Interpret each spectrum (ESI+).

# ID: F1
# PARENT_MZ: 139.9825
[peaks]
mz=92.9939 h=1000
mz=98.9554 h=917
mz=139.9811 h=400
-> Likely inorganic or metal-containing ion. This scan alone may not settle the call. tR 667 s. Collision energy 15.

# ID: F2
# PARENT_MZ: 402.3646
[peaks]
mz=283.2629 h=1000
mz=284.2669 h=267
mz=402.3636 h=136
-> Ranked ion formulas (unconfirmed): C22H48N3O3+, score 0.11. tR 673 s. Collision energy 15.

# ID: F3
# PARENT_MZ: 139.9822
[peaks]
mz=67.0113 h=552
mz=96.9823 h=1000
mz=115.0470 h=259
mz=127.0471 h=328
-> Likely inorganic or metal-containing ion. This scan alone may not settle the call. tR 682 s. Collision energy 15.

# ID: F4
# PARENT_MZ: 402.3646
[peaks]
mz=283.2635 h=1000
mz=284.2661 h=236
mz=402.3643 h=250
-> Ranked ion formulas (unconfirmed): C22H48N3O3+, score 0.12. tR 675 s. Collision energy 15.

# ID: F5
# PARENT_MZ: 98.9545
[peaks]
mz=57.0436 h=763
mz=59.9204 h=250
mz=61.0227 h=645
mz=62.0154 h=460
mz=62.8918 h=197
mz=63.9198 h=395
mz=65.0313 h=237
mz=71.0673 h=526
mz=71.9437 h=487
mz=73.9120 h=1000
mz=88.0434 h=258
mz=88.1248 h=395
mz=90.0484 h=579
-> Losses from the precursor: HCN to 71.9437. tR 681 s. Collision energy 15.

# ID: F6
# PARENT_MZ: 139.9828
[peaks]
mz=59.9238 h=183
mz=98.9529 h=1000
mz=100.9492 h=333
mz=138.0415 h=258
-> Likely inorganic or metal-containing ion. This scan alone may not settle the call. tR 693 s. Collision energy 15.

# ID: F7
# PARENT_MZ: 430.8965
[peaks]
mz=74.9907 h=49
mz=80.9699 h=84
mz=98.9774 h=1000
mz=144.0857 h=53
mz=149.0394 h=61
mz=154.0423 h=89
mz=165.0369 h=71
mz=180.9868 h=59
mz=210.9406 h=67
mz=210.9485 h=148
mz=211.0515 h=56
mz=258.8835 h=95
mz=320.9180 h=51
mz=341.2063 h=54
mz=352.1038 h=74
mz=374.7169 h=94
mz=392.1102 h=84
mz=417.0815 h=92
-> Likely inorganic or metal-containing ion. This scan alone may not settle the call. tR 676 s. Collision energy 15.

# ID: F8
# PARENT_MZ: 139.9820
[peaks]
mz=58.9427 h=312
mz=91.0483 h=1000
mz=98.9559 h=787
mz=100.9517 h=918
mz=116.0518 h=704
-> Likely inorganic or metal-containing ion. This scan alone may not settle the call. tR 695 s. Collision energy 15.

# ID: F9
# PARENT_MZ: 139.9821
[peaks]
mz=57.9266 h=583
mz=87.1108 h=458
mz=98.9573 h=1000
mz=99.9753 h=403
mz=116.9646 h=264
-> Likely inorganic or metal-containing ion. This scan alone may not settle the call. tR 691 s. Collision energy 15.

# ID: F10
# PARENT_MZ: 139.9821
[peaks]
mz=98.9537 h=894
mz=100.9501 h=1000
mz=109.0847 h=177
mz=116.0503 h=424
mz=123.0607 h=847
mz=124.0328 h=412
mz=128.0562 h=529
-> Likely inorganic or metal-containing ion. This scan alone may not settle the call. tR 666 s. Collision energy 15.

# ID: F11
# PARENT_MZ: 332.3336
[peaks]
mz=91.0469 h=269
mz=92.0483 h=29
mz=160.0483 h=25
mz=160.0709 h=27
mz=174.1350 h=39
mz=187.8558 h=41
mz=199.8277 h=29
mz=211.0943 h=25
mz=235.8394 h=31
mz=240.2626 h=257
mz=240.2671 h=643 label=C16H34N+ loss of C7H8
mz=241.1883 h=42
mz=250.8584 h=25
mz=274.1934 h=40
mz=275.1942 h=25
mz=292.1089 h=59
mz=310.9569 h=30
mz=332.3332 h=1000 label=precursor
-> [M]+ of C23H42N; probably Benzyl-dimethyl-tetradecylammonium, CCCCCCCCCCCCCC[N+](C)(C)Cc1ccccc1 or a near isomer. This scan alone may not settle the call. tR 673 s. Collision energy 15.
Ranked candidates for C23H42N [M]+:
88% Benzyl-dimethyl-tetradecylammonium, CCCCCCCCCCCCCC[N+](C)(C)Cc1ccccc1
12% not listed

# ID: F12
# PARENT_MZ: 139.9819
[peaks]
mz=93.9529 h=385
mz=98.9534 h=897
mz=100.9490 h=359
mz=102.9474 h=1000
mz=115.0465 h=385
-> Likely inorganic or metal-containing ion. tR 686 s. Collision energy 15.

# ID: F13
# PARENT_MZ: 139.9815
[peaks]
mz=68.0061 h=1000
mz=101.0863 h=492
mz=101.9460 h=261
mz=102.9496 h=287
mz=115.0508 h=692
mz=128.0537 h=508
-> Likely inorganic or metal-containing ion. This scan alone may not settle the call. tR 679 s. Collision energy 15.

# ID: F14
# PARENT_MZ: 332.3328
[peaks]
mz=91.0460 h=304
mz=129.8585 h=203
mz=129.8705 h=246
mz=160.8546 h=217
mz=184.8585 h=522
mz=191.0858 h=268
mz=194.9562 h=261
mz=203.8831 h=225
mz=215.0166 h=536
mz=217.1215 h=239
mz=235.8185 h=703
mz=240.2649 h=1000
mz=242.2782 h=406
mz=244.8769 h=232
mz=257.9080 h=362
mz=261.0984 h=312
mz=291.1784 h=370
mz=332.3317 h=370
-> The ion is C23H42N+. This scan alone may not settle the call. Some main peaks are unassigned, so the spectrum may be mixed. tR 677 s. Collision energy 15.

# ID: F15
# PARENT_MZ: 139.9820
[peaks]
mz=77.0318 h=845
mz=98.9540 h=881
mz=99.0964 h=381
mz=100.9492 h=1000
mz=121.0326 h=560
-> Likely inorganic or metal-containing ion. This scan alone may not settle the call. tR 684 s. Collision energy 15.

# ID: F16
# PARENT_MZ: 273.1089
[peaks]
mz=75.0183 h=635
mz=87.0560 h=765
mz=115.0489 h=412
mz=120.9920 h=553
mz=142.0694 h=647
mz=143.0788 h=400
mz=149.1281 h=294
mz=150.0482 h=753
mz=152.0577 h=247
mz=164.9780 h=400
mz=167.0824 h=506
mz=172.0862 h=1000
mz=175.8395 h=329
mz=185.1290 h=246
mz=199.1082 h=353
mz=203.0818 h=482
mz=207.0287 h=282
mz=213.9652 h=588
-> Losses from the precursor: C2H2O3 to 199.1082. tR 682 s. Collision energy 15.

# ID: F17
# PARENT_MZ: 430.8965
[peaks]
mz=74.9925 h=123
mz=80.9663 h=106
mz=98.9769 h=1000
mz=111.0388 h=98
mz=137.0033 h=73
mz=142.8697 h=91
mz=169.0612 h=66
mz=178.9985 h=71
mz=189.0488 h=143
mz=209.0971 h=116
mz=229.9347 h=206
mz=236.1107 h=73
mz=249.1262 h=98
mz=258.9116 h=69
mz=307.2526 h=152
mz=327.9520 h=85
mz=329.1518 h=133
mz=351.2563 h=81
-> Likely inorganic or metal-containing ion. This scan alone may not settle the call. tR 677 s. Collision energy 15.

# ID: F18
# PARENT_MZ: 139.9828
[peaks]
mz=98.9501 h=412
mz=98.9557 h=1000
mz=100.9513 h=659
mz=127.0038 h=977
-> Likely inorganic or metal-containing ion. This scan alone may not settle the call. tR 692 s. Collision energy 15.

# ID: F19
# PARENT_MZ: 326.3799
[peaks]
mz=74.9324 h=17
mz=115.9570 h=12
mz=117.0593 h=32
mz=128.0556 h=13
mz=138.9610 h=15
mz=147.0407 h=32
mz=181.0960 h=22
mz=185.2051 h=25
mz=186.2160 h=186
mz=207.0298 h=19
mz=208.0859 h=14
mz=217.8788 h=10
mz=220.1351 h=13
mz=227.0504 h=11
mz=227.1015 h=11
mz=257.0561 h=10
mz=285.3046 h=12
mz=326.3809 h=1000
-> Tentative composition C22H48N+. tR 685 s. Collision energy 15.

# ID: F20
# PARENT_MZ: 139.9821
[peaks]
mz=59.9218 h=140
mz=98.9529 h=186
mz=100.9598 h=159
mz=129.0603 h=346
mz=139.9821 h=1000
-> Likely inorganic or metal-containing ion. This scan alone may not settle the call. tR 694 s. Collision energy 15.

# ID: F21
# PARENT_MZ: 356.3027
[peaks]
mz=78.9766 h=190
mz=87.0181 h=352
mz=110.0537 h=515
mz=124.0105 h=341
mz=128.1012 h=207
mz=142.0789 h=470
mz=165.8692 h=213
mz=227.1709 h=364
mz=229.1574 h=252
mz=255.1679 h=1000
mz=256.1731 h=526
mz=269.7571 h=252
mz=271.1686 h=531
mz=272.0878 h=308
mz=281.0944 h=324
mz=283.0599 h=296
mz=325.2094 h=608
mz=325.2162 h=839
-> Unassigned. tR 662 s. Collision energy 15.

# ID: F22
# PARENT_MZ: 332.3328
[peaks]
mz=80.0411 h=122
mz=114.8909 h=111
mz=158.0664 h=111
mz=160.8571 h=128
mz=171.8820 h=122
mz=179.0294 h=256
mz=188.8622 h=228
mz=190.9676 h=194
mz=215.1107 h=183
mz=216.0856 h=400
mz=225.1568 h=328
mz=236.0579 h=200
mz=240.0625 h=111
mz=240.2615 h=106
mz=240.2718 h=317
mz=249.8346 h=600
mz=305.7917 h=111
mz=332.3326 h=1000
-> The ion is C23H42N+. This scan alone may not settle the call. Some main peaks are unassigned, so the spectrum may be mixed. tR 677 s. Collision energy 15.

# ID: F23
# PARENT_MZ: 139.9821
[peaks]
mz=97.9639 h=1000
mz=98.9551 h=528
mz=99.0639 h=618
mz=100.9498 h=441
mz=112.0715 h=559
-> Likely inorganic or metal-containing ion. This scan alone may not settle the call. tR 691 s. Collision energy 15.

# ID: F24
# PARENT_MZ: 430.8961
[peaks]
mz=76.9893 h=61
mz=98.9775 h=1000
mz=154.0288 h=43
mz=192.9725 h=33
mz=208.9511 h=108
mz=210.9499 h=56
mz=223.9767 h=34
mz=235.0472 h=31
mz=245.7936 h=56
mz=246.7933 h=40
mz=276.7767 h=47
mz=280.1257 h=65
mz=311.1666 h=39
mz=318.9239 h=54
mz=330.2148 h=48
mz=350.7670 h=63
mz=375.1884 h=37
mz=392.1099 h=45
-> Likely inorganic or metal-containing ion. This scan alone may not settle the call. tR 675 s. Collision energy 15.

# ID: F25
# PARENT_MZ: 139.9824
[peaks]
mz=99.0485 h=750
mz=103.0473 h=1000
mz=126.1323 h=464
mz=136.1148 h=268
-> Likely inorganic or metal-containing ion. This scan alone may not settle the call. tR 685 s. Collision energy 15.

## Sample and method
Acquired on: Waters SYNAPT G2-S
